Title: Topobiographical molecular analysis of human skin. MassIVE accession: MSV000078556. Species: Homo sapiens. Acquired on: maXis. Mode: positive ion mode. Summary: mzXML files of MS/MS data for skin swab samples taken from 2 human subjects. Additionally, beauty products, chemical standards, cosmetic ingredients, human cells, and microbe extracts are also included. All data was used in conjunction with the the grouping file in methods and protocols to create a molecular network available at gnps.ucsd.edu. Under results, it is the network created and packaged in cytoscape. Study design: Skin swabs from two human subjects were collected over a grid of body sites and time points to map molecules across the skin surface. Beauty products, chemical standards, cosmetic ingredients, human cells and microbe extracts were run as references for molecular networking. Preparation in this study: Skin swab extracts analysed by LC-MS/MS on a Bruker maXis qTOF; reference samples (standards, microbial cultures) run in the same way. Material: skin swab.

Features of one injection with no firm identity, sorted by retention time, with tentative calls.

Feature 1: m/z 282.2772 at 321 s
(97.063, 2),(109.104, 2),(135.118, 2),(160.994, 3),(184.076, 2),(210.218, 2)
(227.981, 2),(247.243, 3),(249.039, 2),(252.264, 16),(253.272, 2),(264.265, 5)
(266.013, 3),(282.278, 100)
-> Best ion formula, uncertain: C18H36NO+. Estimated probability 0.87.
Assigned peaks: 282.278: C18H36NO+ precursor | 264.265: C18H34N+ (loss of H2O) | 252.264: C17H34N+ (loss of CH2O) | 247.243: C18H31+ (loss of H2O + NH3) | 210.218: C14H28N+ (loss of C4H8O) | 135.118: C10H15+ | 97.063: C6H9O+

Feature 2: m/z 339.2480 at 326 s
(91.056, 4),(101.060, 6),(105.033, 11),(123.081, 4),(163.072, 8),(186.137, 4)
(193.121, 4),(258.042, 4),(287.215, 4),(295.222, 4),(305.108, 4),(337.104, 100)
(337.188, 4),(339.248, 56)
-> Best ion formula, uncertain: C18H36NaO4+. A better scan would help confirm this.

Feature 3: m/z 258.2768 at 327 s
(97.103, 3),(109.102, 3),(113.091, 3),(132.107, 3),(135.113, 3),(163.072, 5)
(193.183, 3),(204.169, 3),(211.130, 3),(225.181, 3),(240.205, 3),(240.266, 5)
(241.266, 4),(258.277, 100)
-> Best ion formula, uncertain: C16H36NO+. A better scan would help confirm this.

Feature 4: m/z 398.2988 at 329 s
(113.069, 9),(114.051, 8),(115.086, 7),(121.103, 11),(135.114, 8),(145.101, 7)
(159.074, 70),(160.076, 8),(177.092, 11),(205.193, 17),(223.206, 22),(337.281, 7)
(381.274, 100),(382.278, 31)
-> C21H40N3O4+; most likely C21H39N3O4 as [M+H]+. No structure assigned. Class: Carboxylic acids and derivatives. Estimated probability 0.89.
Assigned peaks: 381.274: C21H37N2O4+ (loss of NH3) | 337.281: C20H37N2O2+ (loss of CH3NO2) | 223.206: C15H27O+ | 205.193: C15H25+ | 159.074: C6H11N2O3+ | 145.101: C11H13+ | 135.114: C5H15N2O2+ | 115.086: C5H11N2O+ | 113.069: C5H9N2O+

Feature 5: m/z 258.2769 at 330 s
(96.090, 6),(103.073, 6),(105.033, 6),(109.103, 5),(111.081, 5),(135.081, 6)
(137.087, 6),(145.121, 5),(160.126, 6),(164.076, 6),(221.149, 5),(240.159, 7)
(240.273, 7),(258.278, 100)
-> Best ion formula, uncertain: C16H36NO+. A better scan would help confirm this.

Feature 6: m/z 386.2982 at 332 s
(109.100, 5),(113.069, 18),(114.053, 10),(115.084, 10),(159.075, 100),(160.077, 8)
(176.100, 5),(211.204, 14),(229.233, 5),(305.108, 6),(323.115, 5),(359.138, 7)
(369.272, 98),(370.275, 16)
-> Best ion formula, uncertain: C20H40N3O4+. A better scan would help confirm this. Estimated probability 0.85.
Assigned peaks: 369.272: C20H37N2O4+ (loss of NH3) | 211.204: C14H27O+ | 159.075: C6H11N2O3+ | 114.053: C5H8NO2+ | 113.069: C5H9N2O+ | 109.100: C8H13+

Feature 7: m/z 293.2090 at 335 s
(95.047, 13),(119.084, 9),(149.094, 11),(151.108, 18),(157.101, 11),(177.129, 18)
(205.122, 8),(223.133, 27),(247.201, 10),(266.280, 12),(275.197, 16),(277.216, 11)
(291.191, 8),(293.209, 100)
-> Best ion formula, uncertain: C18H29O3+. A better scan would help confirm this.

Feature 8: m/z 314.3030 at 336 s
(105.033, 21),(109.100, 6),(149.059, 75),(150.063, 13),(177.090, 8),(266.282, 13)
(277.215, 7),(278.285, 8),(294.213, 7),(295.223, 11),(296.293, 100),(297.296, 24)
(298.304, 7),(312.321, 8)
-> C19H40NO2+; most likely C19H39NO2 as [M+H]+. No structure assigned.

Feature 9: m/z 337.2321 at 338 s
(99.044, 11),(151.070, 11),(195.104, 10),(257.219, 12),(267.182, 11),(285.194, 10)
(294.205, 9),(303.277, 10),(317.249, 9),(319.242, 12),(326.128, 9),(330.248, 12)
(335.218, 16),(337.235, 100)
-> Best ion formula, uncertain: C18H34NaO4+. This ion alone may not settle the call.

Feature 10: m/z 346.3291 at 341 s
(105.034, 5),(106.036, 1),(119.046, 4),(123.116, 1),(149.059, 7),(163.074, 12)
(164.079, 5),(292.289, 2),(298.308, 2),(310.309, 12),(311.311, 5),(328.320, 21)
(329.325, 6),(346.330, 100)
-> Best ion formula, uncertain: C20H44NO3+. A better scan would help confirm this.

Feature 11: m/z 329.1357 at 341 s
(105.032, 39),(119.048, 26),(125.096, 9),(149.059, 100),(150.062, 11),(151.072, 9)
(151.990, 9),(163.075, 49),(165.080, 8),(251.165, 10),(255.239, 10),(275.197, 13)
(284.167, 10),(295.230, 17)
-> Best ion formula, uncertain: C19H21O5+. Estimated probability 0.63.
Assigned peaks: 163.075: C10H11O2+ | 149.059: C9H9O2+ | 125.096: C8H13O+ | 119.048: C8H7O+ | 105.032: C7H5O+

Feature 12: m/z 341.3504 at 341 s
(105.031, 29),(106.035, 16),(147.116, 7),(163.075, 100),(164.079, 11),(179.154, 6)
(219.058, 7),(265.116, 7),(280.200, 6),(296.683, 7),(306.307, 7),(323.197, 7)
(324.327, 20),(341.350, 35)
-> Best ion formula, uncertain: C21H45N2O+. A better scan would help confirm this. Some main peaks are unassigned, so the spectrum may be mixed.

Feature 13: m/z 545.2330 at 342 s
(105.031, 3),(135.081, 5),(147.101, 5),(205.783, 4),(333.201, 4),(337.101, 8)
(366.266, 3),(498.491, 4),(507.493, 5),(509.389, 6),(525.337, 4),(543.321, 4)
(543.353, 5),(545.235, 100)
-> Best ion formula, uncertain: C27H38NaO10+. This ion alone may not settle the call.

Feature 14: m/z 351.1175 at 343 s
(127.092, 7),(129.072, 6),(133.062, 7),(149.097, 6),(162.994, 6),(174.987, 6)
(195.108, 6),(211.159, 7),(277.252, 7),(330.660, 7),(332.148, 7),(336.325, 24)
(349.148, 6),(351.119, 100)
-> Best ion formula, uncertain: C19H20NaO5+. This ion alone may not settle the call.

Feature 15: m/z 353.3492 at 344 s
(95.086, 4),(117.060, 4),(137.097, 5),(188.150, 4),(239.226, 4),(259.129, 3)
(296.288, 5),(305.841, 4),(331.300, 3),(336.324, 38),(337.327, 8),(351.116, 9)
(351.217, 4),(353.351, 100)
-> Best ion formula, uncertain: C22H45N2O+. Estimated probability 0.63.
Assigned peaks: 353.351: C22H45N2O+ precursor | 336.324: C22H42NO+ (loss of NH3) | 137.097: C9H13O+ | 95.086: C7H11+

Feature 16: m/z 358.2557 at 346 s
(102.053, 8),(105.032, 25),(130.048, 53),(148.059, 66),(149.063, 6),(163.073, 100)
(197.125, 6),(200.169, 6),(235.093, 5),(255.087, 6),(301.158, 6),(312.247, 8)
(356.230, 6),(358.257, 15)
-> Tentatively 2-(tetradecanoylamino)pentanedioic acid, CCCCCCCCCCCCCC(=O)NC(CCC(=O)O)C(=O)O or a related isomer (C19H35NO5, [M+H]+). Estimated probability 0.58.
Assigned peaks: 358.257: C19H36NO5+ precursor | 163.073: C10H11O2+ | 148.059: C5H10NO4+ | 130.048: C5H8NO3+ | 105.032: C7H5O+ | 102.053: C4H8NO2+
Ranked candidates for C19H35NO5 [M+H]+: 2-(tetradecanoylamino)pentanedioic acid, CCCCCCCCCCCCCC(=O)NC(CCC(=O)O)C(=O)O: 0.43 | 4-amino-5-oxo-5-tetradecanoyloxypentanoic acid, CCCCCCCCCCCCCC(=O)OC(=O)C(N)CCC(=O)O: 0.05 | other: 0.52

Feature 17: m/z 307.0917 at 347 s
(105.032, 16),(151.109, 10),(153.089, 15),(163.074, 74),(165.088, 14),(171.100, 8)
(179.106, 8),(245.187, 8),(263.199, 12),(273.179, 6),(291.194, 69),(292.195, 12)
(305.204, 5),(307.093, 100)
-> Tentatively CC(COC(=O)c1ccccc1)OC(=O)c1ccccc1 (C17H16O4, [M+Na]+).

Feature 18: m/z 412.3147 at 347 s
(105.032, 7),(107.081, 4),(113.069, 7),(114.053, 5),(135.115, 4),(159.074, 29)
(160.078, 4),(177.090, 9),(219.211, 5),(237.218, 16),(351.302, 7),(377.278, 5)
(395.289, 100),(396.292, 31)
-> A weak lead: FA 16:1 amide of citrulline, C22H41N3O4, [M+H]+. Estimated probability 0.68.
Assigned peaks: 395.289: C22H39N2O4+ (loss of NH3) | 377.278: C22H37N2O3+ (loss of H2O + NH3) | 351.302: C21H39N2O2+ (loss of CH3NO2) | 237.218: C16H29O+ | 219.211: C16H27+ | 177.090: C11H13O2+ | 159.074: C6H11N2O3+ | 135.115: C10H15+ | 114.053: C5H8NO2+ | 113.069: C5H9N2O+ | 107.081: C3H11N2O2+ | 105.032: C7H5O+

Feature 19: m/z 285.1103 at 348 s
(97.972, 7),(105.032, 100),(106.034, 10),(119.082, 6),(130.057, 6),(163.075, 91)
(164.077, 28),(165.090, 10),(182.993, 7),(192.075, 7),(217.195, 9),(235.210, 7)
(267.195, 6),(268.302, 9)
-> Tentatively CC(COC(=O)c1ccccc1)OC(=O)c1ccccc1 (C17H16O4, [M+H]+). Class: Benzene and substituted derivatives. Estimated probability 0.64.
Assigned peaks: 165.090: C10H13O2+ | 163.075: C10H11O2+ | 105.032: C7H5O+
Ranked candidates for C17H16O4 [M+H]+: CC(COC(=O)c1ccccc1)OC(=O)c1ccccc1: 0.64 | 3-benzoyloxypropyl benzoate, O=C(OCCCOC(=O)c1ccccc1)c1ccccc1: 0.14 | other: 0.22

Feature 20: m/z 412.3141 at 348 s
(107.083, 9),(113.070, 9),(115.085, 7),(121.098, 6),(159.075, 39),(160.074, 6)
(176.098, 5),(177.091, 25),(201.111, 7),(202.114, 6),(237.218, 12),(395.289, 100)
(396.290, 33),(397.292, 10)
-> A weak lead: FA 16:1 amide of citrulline, C22H41N3O4, [M+H]+. Estimated probability 0.66.
Assigned peaks: 395.289: C22H39N2O4+ (loss of NH3) | 237.218: C16H29O+ | 201.111: C10H17O4+ | 177.091: C11H13O2+ | 160.074: C10H10NO+ | 159.075: C6H11N2O3+ | 121.098: C4H13N2O2+ | 115.085: C5H11N2O+ | 113.070: C5H9N2O+ | 107.083: C8H11+

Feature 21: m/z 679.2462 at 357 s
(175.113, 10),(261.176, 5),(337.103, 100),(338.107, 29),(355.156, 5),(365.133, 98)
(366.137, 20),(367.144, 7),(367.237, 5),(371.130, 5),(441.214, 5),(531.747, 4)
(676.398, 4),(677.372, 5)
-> Best ion formula, uncertain: C35H35N8O5S+. A better scan would help confirm this. Estimated probability 0.70.
Assigned peaks: 175.113: C9H19OS+
Ranked candidates for C35H34N8O5S [M+H]+: [C-]#[N+]C(=Cc1cc2c(s1)-c1ccc(N(C)CCOC(=O)NCc3ccc(COc4nc(N)nc5nc[nH]c45)cc3)cc1C2(C)C)C(=O)OC: 0.21 | COC(=O)C(C#N)=Cc1cc2c(s1)-c1ccc(N(C)CCOC(=O)NCc3ccc(COc4nc(N)nc5nc[nH]c45)cc3)cc1C2(C)C: 0.11 | other: 0.68

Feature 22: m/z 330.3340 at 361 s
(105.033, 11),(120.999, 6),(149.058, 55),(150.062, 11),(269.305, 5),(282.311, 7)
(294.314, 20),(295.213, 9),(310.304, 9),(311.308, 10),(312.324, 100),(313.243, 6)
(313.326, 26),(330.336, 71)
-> Best ion formula, uncertain: C20H44NO2+. A better scan would help confirm this. Estimated probability 0.86.
Assigned peaks: 330.336: C20H44NO2+ precursor | 312.324: C20H42NO+ (loss of H2O) | 294.314: C20H40N+ (loss of 2 H2O) | 282.311: C19H40N+ (loss of CH4O2)

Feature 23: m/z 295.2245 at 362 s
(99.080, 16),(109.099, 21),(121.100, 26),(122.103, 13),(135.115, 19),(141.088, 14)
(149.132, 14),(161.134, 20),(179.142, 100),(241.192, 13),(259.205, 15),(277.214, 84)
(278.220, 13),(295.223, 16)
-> C18H31O3+; most likely C18H30O3 as [M+H]+. No structure assigned. Estimated probability 0.89.
Assigned peaks: 277.214: C18H29O2+ (loss of H2O) | 259.205: C18H27O+ (loss of 2 H2O) | 241.192: C18H25+ (loss of 3 H2O) | 179.142: C12H19O+ | 149.132: C11H17+ | 135.115: C10H15+ | 121.100: C9H13+ | 109.099: C8H13+ | 99.080: C6H11O+

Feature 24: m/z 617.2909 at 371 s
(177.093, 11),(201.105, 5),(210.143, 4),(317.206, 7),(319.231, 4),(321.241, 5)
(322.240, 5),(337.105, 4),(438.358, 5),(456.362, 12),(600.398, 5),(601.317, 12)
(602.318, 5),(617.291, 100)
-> Best ion formula, uncertain: C31H46NaO11+. This ion alone may not settle the call.

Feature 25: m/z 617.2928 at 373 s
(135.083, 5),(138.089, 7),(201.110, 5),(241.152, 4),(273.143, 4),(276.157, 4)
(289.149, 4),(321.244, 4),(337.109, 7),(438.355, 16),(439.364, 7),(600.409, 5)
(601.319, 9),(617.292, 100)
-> Best ion formula, uncertain: C31H46NaO11+. This ion alone may not settle the call.

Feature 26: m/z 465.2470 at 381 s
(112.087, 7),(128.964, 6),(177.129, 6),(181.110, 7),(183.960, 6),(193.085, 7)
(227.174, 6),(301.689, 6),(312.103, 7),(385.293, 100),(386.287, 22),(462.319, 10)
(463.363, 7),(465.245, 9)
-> Tentatively CCCCCCCCCCCCOCCOCCOCCOCCOS(=O)(=O)O or a related isomer (C20H42O8S, [M+Na]+). A better scan would help confirm this. Estimated probability 0.55.
Assigned peaks: 465.245: C20H42NaO8S+ precursor | 385.293: C20H42NaO5+ (loss of SO3) | 193.085: C11H13O3+ | 177.129: C9H21OS+ | 128.964: C4HO3S+
Ranked candidates for C20H42O8S [M+Na]+: CCCCCCCCCCCCOCCOCCOCCOCCOS(=O)(=O)O: 0.55 | other: 0.45

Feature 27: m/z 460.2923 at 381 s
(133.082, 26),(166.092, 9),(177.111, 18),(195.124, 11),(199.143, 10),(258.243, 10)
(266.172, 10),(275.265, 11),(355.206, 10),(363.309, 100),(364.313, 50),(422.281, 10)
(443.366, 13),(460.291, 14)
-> Tentatively CCCCCCCCCCCCOCCOCCOCCOCCOS(=O)(=O)O or a related isomer (C20H42O8S, [M+NH4]+). Class: Organic sulfuric acids and derivatives. A better scan would help confirm this. Estimated probability 0.57.
Assigned peaks: 460.291: C20H46NO8S+ precursor | 363.309: C20H43O5+ (loss of H3NO3S) | 258.243: C15H32NO2+ | 177.111: C8H17O4+
Ranked candidates for C20H42O8S [M+NH4]+: CCCCCCCCCCCCOCCOCCOCCOCCOS(=O)(=O)O: 0.57 | other: 0.43

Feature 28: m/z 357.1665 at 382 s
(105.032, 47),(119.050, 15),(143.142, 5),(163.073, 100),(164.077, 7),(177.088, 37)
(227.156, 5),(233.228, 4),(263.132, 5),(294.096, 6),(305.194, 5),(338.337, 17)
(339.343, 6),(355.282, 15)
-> C21H25O5+; most likely C21H24O5 as [M+H]+. No structure assigned. A better scan would help confirm this. Estimated probability 0.72.
Assigned peaks: 177.088: C11H13O2+ | 163.073: C10H11O2+ | 143.142: C9H19O+ | 119.050: C8H7O+ | 105.032: C7H5O+

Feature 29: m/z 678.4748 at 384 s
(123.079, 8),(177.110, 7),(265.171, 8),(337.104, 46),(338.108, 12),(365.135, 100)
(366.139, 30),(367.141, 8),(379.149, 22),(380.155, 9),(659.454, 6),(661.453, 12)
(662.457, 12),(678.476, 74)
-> Best ion formula, uncertain: C35H68NO11+. A better scan would help confirm this.
